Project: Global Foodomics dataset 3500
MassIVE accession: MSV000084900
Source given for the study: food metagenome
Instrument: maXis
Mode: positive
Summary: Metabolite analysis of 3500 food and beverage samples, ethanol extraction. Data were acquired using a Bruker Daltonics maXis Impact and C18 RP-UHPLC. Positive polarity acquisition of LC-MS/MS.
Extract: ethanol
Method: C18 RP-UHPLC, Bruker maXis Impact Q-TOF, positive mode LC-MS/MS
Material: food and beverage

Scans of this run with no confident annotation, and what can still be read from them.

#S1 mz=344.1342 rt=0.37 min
strong (>30%): 123.0448 [C7H7O2+] 136.0760 [C8H10NO+] 148.0760 [C9H10NO+ (C6H12O7 lost)] 165.0551 [C9H9O3+ (C6H13NO5 lost)] 280.1172 [C14H18NO5+ (CH2O2 + H2O lost)] 306.1183 [C12H20NO8+ (C3H2 lost)] 308.1128 [C15H18NO6+ (2 H2O lost)] 326.1234 [C15H20NO7+ (H2O lost)]
medium (5-30%): 85.0300 97.0299 [C5H5O2+] 107.0498 [C7H7O+] 112.0399 [C5H6NO2+] 119.0492 [C8H7O+] 121.0640 127.0389 [C6H7O3+] 138.0555 [C7H8NO2+] 143.0586 144.0659 [C6H10NO3+] 145.0496 [C6H9O4+ (C9H13NO4 lost)] 146.0602 [C9H8NO+ (C6H14O7 lost)] 147.0440 [C9H7O2+ (C6H15NO6 lost)] 149.0799 156.0657 [C7H10NO3+ (C8H12O5 lost)] 160.0759 [C10H10NO+ (C5H12O7 lost)] 161.0688 162.0761 [C6H12NO4+ (C9H10O4 lost)] 174.0760 [C7H12NO4+ (C8H10O4 lost)] 178.0866 [C10H12NO2+ (C5H10O6 lost)] 182.0817 [C9H12NO3+ (C6H10O5 lost)] 194.0797 240.0887 [C11H14NO5+ (C4H8O3 lost)] 260.0916 [C14H14NO4+ (CH8O4 lost)] 262.1068 [C14H16NO4+ (CH6O4 lost)] 281.1208 288.1083 [C12H18NO7+ (C3H4O lost)] 309.1160
Best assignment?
Likely N-Fructosyl tyrosine, O=C(O)C(Cc1ccc(O)cc1)NCC1(O)OC(CO)C(O)C1O or a close isomer (C15H21NO8, [M+H]+). Confidence 0.80.
Chance of each structure for C15H21NO8 [M+H]+: N-(1-deoxy-fructopyranos-1-yl)-tyrosine betaine, O=C(O)C(Cc1ccc(O)cc1)NCC1(O)OCC(O)C(O)C1O 0.16; N-Fructosyl tyrosine, O=C(O)C(Cc1ccc(O)cc1)NCC1(O)OC(CO)C(O)C1O 0.16; O=C(O)C(Cc1ccc(O)cc1)NCC(=O)C(O)C(O)C(O)CO 0.04; other 0.64

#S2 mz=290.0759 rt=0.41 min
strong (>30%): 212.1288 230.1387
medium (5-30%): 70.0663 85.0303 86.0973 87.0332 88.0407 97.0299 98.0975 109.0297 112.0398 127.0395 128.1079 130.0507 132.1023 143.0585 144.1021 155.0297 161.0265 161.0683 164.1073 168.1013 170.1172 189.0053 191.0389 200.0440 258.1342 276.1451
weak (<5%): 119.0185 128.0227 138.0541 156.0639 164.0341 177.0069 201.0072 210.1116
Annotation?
Small ions: 130.0507 C5H8NO3+, 112.0398 C5H6NO2+, 109.0297 C6H5O2+, 97.0299 C5H5O2+, 88.0407 C3H6NO2+, 86.0973 C5H12N+, 70.0663 C4H8N+.

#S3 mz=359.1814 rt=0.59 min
strong (>30%): 134.0961 [C9H12N+] 323.1599 [C16H23N2O5+ (2 H2O lost)]
medium (5-30%): 135.1010 136.1134 [C9H14N+] 137.0571 [C3H9N2O4+] 145.0504 [C6H9O4+] 148.0764 [C9H10NO+] 150.0932 154.0912 161.1124 162.0910 [C10H12NO+ (C6H15NO6 lost)] 163.0920 174.9690 178.0508 [C9H8NO3+ (C7H19NO4 lost)] 178.0871 [C10H12NO2+ (C6H15NO5 lost)] 191.1192 [C11H15N2O+ (C5H12O6 lost)] 196.0979 [C10H14NO3+ (C6H13NO4 lost)] 198.1131 [C10H16NO3+ (C6H11NO4 lost)] 214.1101 216.1240 [C10H18NO4+ (C6H9NO3 lost)] 234.9973 257.1256 287.1346 305.1502 [C16H21N2O4+ (3 H2O lost)] 324.1564 341.1722 [C16H25N2O6+ (H2O lost)] 342.1495
weak (<5%): 97.0284 [C5H5O2+] 109.0253 120.0818 [C8H10N+] 132.0836 140.0652 163.0732 [C5H11N2O4+ (C11H16O3 lost)] 219.0171 233.1262 275.1349
Best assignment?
Ion C16H27N2O7+, likely [M+H]+ of C16H26N2O7; structure open. Confidence 0.80.
Chance of each structure for C16H26N2O7 [M+H]+: O=Cc1ccc(CO)n1CCCCNCC(=O)C(O)C(O)C(O)CO (in silico) 0.15; other 0.85

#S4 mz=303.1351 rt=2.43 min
strong (>30%): 195.0910 [C13H11N2+ (C3H8O4 lost)] 285.1233 [C16H17N2O3+ (H2O lost)]
medium (5-30%): 182.0798 196.0959 207.0890 [C11H13NO3+•] 224.0938 [C11H14NO4+ (C5H5N lost)] 286.1227 303.1349 [C16H19N2O4+ (precursor)]
weak (<5%): 206.0838 209.1128 225.0848 225.1049
Annotation?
[M+H]+ of C16H18N2O4; best candidate, uncertain: Aspergillspin B, OCC(O)C(O)CC(O)c1nccc2c1[nH]c1ccccc12. Confidence 0.63.
Chance of each structure for C16H18N2O4 [M+H]+: Aspergillspin B, OCC(O)C(O)CC(O)c1nccc2c1[nH]c1ccccc12 0.63; other 0.37

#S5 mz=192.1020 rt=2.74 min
strong (>30%): 150.0904 192.1026 [C11H14NO2+ (precursor)]
medium (5-30%): 107.0500 [C7H7O+ (C4H7NO lost)] 107.0742 [C7H9N+•] 108.0806 [C7H10N+ (C4H4O2 lost)] 132.0809 [C9H10N+ (C2H4O2 lost)] 134.0603 [C8H8NO+ (C3H6O lost)] 135.0461 138.0688 [C8H10O2+•] 148.0750 149.0853 [C9H11NO+•] 174.0912 [C11H12NO+ (H2O lost)] 181.0706
weak (<5%): 106.0664 [C7H8N+ (C4H6O2 lost)]
Annotation?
The ion is C11H14NO2+. Confidence 1.00.

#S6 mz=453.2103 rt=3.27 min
strong (>30%): 453.2103 [C21H34NaO9+ (precursor)]
medium (5-30%): 435.1991 [C21H32NaO8+ (H2O lost)]
weak (<5%): 273.1471 [C15H22NaO3+ (C6H12O6 lost)] 436.1985
What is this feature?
Tentative composition C21H34NaO9+. Confidence 0.82.
Chance of each structure for C21H34O9 [M+Na]+: CC1=C2CC(O)(C(C)(C)O)C(OC3OC(CO)C(O)C(O)C3O)CC(C)C2CC1=O 0.37; other 0.63

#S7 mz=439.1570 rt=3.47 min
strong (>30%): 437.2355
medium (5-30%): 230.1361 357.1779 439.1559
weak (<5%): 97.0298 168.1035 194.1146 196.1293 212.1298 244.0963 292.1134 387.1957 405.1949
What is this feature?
Tentative composition C19H28NaO10+. This ion alone may not settle the call. Some main peaks are unassigned, so the spectrum may be mixed.

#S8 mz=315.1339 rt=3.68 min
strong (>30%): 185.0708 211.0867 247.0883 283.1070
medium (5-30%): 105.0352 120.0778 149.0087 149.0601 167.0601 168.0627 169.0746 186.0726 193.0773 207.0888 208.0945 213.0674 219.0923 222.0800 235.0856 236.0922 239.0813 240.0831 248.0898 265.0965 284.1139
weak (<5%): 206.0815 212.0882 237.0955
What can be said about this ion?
Reads as metal adduct ion. Confidence 0.55.

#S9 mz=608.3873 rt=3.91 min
strong (>30%): 89.0621 133.0857 [C6H13O3+ from *CCOCCOCCO] 177.1123 [C8H17O4+ from *CCOCCOCCOCCO] 591.3568 [C26H55O14+ (NH3 lost)]
medium (5-30%): 178.1161 221.1371 265.1663 [C12H25O6+ from *CCOCCOCCOCCOCCOCCO] 303.0547 395.0318
What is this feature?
[M+NH4]+ of C26H54O14, probably HO-PEG13-OH, OCCOCCOCCOCCOCCOCCOCCOCCOCCOCCOCCOCCOCCO. Confidence 0.83.
Chance of each structure for C26H54O14 [M+NH4]+: HO-PEG13-OH, OCCOCCOCCOCCOCCOCCOCCOCCOCCOCCOCCOCCOCCO 0.83; other 0.17

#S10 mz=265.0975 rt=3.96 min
strong (>30%): 206.0839 [C14H10N2+•] 219.0924 [C15H11N2+ (CH2O2 lost)] 247.0873 [C16H11N2O+ (H2O lost)] 265.0968 [C16H13N2O2+ (precursor)]
medium (5-30%): 167.0613 [C11H7N2+ from *c1nccc2c1[nH]c1ccccc12] 185.0716 [C11H9N2O+ (C5H4O lost)] 207.0909 208.0970 220.0966 235.0859 [C15H11N2O+ (CH2O lost)] 248.0931
weak (<5%): 193.0803 205.0759 [C14H9N2+ (C2H4O2 lost)] 218.0857 223.0880 230.0860 234.0796 236.0871
What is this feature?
[M+H]+ of C16H12N2O2, probably Perlolyrine, OCc1ccc(-c2nccc3c2[nH]c2ccccc23)o1. Confidence 0.74.
Chance of each structure for C16H12N2O2 [M+H]+: Perlolyrine, OCc1ccc(-c2nccc3c2[nH]c2ccccc23)o1 0.74; other 0.26

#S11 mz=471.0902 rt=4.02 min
strong (>30%): 287.0565 [C15H11O6+ (C6H9NaO5 lost)] 308.0298 [C15H9NaO6+•] 309.0387 [C15H10NaO6+ (C6H10O5 lost)] 361.0222 [C16H9O10+ (C5H11NaO lost)] 379.0337 [C16H11O11+ (C5H9Na lost)] 471.0892 [C21H20NaO11+ (precursor)]
medium (5-30%): 185.0426 [C6H10NaO5+] 288.0604 310.0413 362.0286 380.0324 425.0487 [C19H14NaO10+ (C2H6O lost)]
weak (<5%): 327.0499
What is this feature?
Likely Kaempferol-3-O-glucoside, O=c1c(OC2OC(CO)C(O)C(O)C2O)c(-c2ccc(O)cc2)oc2cc(O)cc(O)c12 or a close isomer (C21H20O11, [M+Na]+). Class: Flavonoids. Confidence 0.78.
Chance of each structure for C21H20O11 [M+Na]+: Kaempferol-3-O-glucoside, O=c1c(OC2OC(CO)C(O)C(O)C2O)c(-c2ccc(O)cc2)oc2cc(O)cc(O)c12 0.40; O=c1cc2oc(-c3ccc(O)c(O)c3)c(OC3OC(CO)C(O)C(O)C3O)cc-2c(O)c1 0.09; O=c1c(OCC2OC(O)C(O)C(O)C2O)c(-c2ccc(O)cc2)oc2cc(O)cc(O)c12 0.05; other 0.46

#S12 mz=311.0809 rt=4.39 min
strong (>30%): 108.0452 [C6H6NO+] 156.0116 [C6H6NO2S+ from *S(=O)(=O)c1ccc(N)cc1] 156.0769 [C6H10N3O2+ from *Nc1cc(OC)nc(OC)n1]
medium (5-30%): 92.0506 [C6H6N+ from *c1ccc(N)cc1] 154.0613 [C6H8N3O2+ from *Nc1cc(OC)nc(OC)n1] 155.0688 157.0791 173.0577 [C6H9N2O4+ (C6H6N2S lost)] 218.0231 [C6H8N3O4S+ from *S(=O)(=O)Nc1cc(OC)nc(OC)n1] 230.0796 245.1030 [C12H13N4O2+ (H2O2S lost)] 311.0803 [C12H15N4O4S+ (precursor)]
weak (<5%): 93.0551 109.0472 110.0609 120.0564 124.0507 125.0593 127.0512 141.0530 157.0141 158.0089 236.0336 246.1046
Annotation?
[M+H]+ of C12H14N4O4S, probably Sulfadimethoxine, COc1cc(NS(=O)(=O)c2ccc(N)cc2)nc(OC)n1. Confidence 0.79.
Chance of each structure for C12H14N4O4S [M+H]+: Sulfadimethoxine, COc1cc(NS(=O)(=O)c2ccc(N)cc2)nc(OC)n1 0.79; sulphamoprine, COc1cc(OC)nc(NS(=O)(=O)c2ccc(N)cc2)n1 0.09; Sulfadoxine, COc1ncnc(NS(=O)(=O)c2ccc(N)cc2)c1OC 0.05; other 0.07

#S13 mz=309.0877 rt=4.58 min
strong (>30%): 263.0815 [C16H11N2O2+ (CH2O2 lost)]
medium (5-30%): 206.0837 [C14H10N2+•] 207.0904 235.0848 264.0848 281.0923 [C16H13N2O3+ (CO lost)]
weak (<5%): 156.0130 156.0766 180.0806 205.0794 208.0898 217.0795 221.0735 232.0621 233.0681 234.0773 263.0159 265.0888 282.0970 291.0849 309.0902 [C17H13N2O4+ (precursor)]
Which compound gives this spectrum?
[M+H]+ of C17H12N2O4, probably Flazin, O=C(O)c1cc2c([nH]c3ccccc32)c(-c2ccc(CO)o2)n1. Confidence 0.81.
Chance of each structure for C17H12N2O4 [M+H]+: Flazin, O=C(O)c1cc2c([nH]c3ccccc32)c(-c2ccc(CO)o2)n1 0.81; other 0.19

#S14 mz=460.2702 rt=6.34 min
strong (>30%): 207.1750 [C14H23O+] 217.1232 [C14H17O2+]
medium (5-30%): 119.0853 [C9H11+] 133.1000 135.0806 [C9H11O+] 135.1176 [C10H15+] 189.1645 [C14H21+] 190.1668 208.1762 213.1276 [C15H17O+] 218.1250 231.1380 [C15H19O2+] 233.1535 [C15H21O2+] 421.3101 439.3212 440.3211
weak (<5%): 107.0839 120.0887 145.1004 147.1168 149.1313 163.1459 187.1530 203.1758 215.1434 227.1469 235.1345 [C14H19O3+] 249.1490 250.1486 287.2057 299.2001 403.3029 415.2092 422.3125 441.3366 457.2985
Identity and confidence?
Tentative composition C26H38NO6+. Confidence 0.57.

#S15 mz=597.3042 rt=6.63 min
strong (>30%): 337.2740 [C21H37O3+]
medium (5-30%): 95.0876 98.9849 [H4O4P+] 155.0101 [C3H8O5P+] 261.0370 [C6H14O9P+] 263.2373 [C18H31O+] 335.0759 [C9H20O11P+] 338.2776
weak (<5%): 81.0705 105.0708 107.0861 109.0310 109.1019 119.0870 121.1035 123.1174 127.0416 133.1024 137.1313 147.1189 149.1345 161.1311 163.1470 173.0205 [C3H10O6P+] 245.2269 264.2404 319.2649 320.2688 339.2800
Annotation?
Tentatively the lipid LPI 18:2 (C27H49O12P, [M+H]+). Confidence 0.67.

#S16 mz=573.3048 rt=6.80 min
strong (>30%): 313.2748 [C19H37O3+]
medium (5-30%): 155.0112 [C3H8O5P+] 314.2777
weak (<5%): 98.9846 109.1018 173.0209 239.2368 261.0381 315.2821 317.0614 335.0740 393.2397
Identity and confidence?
Likely the lipid LPI 16:0 (C25H49O12P, [M+H]+). Confidence 0.90.
